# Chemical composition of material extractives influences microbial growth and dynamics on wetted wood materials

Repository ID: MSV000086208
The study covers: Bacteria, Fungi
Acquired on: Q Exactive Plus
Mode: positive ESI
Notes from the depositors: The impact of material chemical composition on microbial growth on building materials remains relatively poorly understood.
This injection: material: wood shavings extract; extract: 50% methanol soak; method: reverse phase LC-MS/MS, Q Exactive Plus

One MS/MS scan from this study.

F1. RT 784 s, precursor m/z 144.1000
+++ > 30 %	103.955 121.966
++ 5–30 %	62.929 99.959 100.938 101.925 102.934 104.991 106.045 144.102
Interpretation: Ion formula probably C7H14NO2+. Much of the strong signal is not assigned to this ion.
